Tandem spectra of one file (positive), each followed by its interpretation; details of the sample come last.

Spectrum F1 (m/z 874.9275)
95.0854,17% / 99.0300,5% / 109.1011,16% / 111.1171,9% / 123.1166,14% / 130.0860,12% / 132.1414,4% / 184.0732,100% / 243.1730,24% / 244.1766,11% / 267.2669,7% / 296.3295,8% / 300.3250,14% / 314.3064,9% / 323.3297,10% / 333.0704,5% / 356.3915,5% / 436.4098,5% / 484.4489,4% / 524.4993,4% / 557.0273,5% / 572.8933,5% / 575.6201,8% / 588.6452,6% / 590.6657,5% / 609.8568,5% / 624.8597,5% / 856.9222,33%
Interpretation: Losses from the precursor: H2O to 856.9222. Small ions: 123.1166 C9H15+, 111.1171 C8H15+, 109.1011 C8H13+, 95.0854 C7H11+. It comes off at 73.0 min.

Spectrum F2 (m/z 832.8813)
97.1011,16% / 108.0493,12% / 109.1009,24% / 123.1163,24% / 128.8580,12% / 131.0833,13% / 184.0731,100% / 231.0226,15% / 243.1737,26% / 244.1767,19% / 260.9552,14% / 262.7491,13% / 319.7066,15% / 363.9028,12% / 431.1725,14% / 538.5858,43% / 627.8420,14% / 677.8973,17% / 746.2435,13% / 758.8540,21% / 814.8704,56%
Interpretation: Losses from the precursor: H2O to 814.8704. Small ions: 123.1163 C9H15+, 109.1009 C8H13+, 97.1011 C7H13+. It comes off at 72.9 min.

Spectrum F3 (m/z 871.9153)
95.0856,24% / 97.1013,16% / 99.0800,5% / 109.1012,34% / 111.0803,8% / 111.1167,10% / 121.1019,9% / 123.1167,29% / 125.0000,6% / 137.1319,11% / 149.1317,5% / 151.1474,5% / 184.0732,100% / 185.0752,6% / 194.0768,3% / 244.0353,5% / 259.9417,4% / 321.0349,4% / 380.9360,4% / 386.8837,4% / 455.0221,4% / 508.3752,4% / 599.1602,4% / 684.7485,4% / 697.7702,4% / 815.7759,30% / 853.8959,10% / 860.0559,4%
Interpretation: Small ions: 137.1319 C10H17+, 123.1167 C9H15+, 121.1019 C9H13+, 111.1167 C8H15+, 109.1012 C8H13+, 97.1013 C7H13+, 95.0856 C7H11+. It comes off at 72.9 min.

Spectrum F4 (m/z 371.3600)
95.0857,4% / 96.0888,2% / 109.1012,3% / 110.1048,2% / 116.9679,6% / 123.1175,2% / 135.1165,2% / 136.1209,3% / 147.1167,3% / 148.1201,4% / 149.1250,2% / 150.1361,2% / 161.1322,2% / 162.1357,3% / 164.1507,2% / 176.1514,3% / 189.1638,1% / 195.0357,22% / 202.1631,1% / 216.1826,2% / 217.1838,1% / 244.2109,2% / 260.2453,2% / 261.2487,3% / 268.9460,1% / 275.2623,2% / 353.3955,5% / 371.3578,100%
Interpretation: Small ions: 161.1322 C12H17+, 147.1167 C11H15+, 135.1165 C10H15+, 123.1175 C9H15+, 109.1012 C8H13+, 95.0857 C7H11+. It comes off at 72.8 min.

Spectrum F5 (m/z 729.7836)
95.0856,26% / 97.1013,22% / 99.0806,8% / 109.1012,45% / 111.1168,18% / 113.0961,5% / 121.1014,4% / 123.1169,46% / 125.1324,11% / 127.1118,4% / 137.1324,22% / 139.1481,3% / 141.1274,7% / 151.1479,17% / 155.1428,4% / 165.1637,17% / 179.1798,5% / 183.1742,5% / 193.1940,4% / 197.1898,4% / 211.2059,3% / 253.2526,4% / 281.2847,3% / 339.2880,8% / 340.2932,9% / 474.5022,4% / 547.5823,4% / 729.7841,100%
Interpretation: Small ions: 165.1637 C12H21+, 151.1479 C11H19+, 137.1324 C10H17+, 123.1169 C9H15+, 111.1168 C8H15+, 109.1012 C8H13+, 97.1013 C7H13+, 95.0856 C7H11+. Formula candidates: C51H101O+ (92% of fragment height). The first would be C51H100O as [M+H]+. It comes off at 72.5 min.

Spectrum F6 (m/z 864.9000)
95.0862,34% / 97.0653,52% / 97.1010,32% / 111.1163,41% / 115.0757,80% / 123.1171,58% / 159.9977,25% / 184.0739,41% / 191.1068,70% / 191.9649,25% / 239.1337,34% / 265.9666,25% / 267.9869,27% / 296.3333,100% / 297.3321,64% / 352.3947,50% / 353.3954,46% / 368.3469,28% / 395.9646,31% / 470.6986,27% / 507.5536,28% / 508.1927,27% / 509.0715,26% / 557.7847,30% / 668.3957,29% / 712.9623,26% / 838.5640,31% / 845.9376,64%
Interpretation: Small ions: 123.1171 C9H15+, 115.0757 C6H11O2+, 111.1163 C8H15+, 97.1010 C7H13+, 97.0653 C6H9O+, 95.0862 C7H11+. It comes off at 72.7 min.

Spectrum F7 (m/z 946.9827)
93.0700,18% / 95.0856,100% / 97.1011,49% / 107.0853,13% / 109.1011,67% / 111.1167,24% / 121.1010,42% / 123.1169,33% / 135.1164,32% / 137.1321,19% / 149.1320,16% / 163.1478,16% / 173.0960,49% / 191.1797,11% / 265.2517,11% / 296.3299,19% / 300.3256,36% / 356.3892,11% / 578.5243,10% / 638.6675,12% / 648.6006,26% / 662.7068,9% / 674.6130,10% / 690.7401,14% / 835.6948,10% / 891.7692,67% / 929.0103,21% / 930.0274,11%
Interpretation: Small ions: 137.1321 C10H17+, 135.1164 C10H15+, 123.1169 C9H15+, 121.1010 C9H13+, 111.1167 C8H15+, 109.1011 C8H13+, 97.1011 C7H13+, 95.0856 C7H11+. It comes off at 73.1 min.

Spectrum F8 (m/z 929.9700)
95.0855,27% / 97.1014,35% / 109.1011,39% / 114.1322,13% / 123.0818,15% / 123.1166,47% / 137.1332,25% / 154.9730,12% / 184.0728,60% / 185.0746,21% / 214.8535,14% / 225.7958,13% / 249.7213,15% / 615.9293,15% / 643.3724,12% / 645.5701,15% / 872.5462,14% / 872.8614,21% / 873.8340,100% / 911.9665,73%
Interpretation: Small ions: 137.1332 C10H17+, 123.1166 C9H15+, 109.1011 C8H13+, 97.1014 C7H13+, 95.0855 C7H11+. It comes off at 73.3 min.

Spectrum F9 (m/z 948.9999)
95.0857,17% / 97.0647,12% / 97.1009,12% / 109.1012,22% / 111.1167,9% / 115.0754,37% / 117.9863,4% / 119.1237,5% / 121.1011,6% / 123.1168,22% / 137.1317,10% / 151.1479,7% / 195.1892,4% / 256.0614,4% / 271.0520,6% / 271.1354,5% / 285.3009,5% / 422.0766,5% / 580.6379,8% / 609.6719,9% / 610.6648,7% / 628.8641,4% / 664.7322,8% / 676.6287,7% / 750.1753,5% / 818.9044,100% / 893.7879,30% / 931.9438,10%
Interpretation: Small ions: 151.1479 C11H19+, 137.1317 C10H17+, 123.1168 C9H15+, 121.1011 C9H13+, 111.1167 C8H15+, 109.1012 C8H13+, 97.1009 C7H13+, 95.0857 C7H11+. It comes off at 73.6 min.

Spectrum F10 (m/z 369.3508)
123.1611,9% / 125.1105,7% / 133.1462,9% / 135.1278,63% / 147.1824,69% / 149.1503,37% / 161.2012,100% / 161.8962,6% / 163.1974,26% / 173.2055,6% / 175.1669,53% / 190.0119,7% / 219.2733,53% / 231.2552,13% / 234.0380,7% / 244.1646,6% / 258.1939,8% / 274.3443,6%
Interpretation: Ion formula C27H45+; adduct and structure open. This scan alone may not settle the call. Much of the strong signal is not assigned to this ion. It comes off at 72.8 min.

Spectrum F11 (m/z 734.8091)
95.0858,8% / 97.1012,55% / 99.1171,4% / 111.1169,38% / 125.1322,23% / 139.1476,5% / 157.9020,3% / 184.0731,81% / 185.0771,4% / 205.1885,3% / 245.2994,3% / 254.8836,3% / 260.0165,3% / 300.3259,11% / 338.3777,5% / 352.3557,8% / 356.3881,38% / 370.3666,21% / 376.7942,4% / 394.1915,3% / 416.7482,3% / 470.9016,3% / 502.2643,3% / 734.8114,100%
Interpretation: Small ions: 139.1476 C10H19+, 125.1322 C9H17+, 111.1169 C8H15+, 97.1012 C7H13+, 95.0858 C7H11+. It comes off at 72.4 min.

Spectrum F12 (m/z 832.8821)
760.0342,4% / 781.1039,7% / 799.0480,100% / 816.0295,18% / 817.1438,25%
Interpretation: Ion formula probably C56H114NO2+. This scan alone may not settle the call. Much of the strong signal is not assigned to this ion. It comes off at 72.7 min.

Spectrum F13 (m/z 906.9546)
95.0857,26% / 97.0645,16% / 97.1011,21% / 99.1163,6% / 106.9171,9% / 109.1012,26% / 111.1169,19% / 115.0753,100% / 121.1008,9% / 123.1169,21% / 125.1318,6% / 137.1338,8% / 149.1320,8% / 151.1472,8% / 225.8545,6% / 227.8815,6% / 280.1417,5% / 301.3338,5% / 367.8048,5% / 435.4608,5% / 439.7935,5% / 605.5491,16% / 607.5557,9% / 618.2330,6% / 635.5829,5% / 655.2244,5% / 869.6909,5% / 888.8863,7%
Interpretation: Small ions: 149.1320 C11H17+, 125.1318 C9H17+, 123.1169 C9H15+, 121.1008 C9H13+, 111.1169 C8H15+, 109.1012 C8H13+, 97.1011 C7H13+, 95.0857 C7H11+. It comes off at 73.1 min.

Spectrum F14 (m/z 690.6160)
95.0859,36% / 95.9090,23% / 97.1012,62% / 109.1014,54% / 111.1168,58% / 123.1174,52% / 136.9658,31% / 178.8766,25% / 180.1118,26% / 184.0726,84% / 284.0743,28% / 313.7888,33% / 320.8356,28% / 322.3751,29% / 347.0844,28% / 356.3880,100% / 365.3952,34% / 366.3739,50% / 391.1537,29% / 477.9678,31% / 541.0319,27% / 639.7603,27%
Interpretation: Small ions: 123.1174 C9H15+, 111.1168 C8H15+, 109.1014 C8H13+, 97.1012 C7H13+, 95.0859 C7H11+. It comes off at 72.4 min.

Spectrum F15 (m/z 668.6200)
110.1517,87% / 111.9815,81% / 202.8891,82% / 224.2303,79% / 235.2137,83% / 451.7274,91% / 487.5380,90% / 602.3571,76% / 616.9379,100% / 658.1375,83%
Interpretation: Ion formula probably C41H82NO5+. This scan alone may not settle the call. It comes off at 72.7 min.

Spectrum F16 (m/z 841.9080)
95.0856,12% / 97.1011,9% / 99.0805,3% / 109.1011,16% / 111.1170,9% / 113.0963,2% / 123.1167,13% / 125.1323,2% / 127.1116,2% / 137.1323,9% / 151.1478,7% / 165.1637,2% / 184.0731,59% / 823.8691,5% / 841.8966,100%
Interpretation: Small ions: 151.1478 C11H19+, 137.1323 C10H17+, 123.1167 C9H15+, 111.1170 C8H15+, 109.1011 C8H13+, 97.1011 C7H13+, 95.0856 C7H11+. It comes off at 73.0 min.

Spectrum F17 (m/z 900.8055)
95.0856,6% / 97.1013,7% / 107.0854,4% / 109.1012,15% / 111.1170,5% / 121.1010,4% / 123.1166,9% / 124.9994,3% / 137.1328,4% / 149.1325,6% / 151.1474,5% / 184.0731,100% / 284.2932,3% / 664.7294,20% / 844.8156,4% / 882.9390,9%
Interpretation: Small ions: 149.1325 C11H17+, 123.1166 C9H15+, 111.1170 C8H15+, 109.1012 C8H13+, 97.1013 C7H13+, 95.0856 C7H11+. It comes off at 73.5 min.

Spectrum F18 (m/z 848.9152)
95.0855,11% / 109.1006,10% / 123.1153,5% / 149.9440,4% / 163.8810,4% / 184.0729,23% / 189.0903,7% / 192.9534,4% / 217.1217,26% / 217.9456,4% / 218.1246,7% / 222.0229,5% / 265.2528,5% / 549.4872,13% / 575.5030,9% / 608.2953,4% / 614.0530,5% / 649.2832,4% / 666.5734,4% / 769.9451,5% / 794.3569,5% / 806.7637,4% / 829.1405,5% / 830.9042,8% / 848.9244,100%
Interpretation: Losses from the precursor: H2O to 830.9042. Small ions: 109.1006 C8H13+, 95.0855 C7H11+. It comes off at 72.4 min.

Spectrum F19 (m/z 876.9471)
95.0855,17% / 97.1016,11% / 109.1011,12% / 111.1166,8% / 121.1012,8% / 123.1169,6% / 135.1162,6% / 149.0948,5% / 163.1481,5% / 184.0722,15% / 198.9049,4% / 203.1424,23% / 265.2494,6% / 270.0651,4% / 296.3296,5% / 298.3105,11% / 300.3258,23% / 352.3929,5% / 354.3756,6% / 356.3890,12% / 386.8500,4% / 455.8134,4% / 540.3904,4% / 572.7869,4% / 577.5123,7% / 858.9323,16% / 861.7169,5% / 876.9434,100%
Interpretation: Small ions: 163.1481 C12H19+, 135.1162 C10H15+, 123.1169 C9H15+, 121.1012 C9H13+, 111.1166 C8H15+, 109.1011 C8H13+, 97.1016 C7H13+, 95.0855 C7H11+. It comes off at 73.0 min.

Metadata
Source: Homo sapiens
Mass spectrometer: LTQ Orbitrap Velos
Sample: time: 24 h; method: lipidomics LC-MS/MS positive mode, HSS T3 column, LTQ Orbitrap Velos; treatment: icMERS-CoV infection; material: primary human airway epithelial cells
Project: Primary human airway epithelial cells lipidome response to an icMERS coronavirus MHAE003
Keywords: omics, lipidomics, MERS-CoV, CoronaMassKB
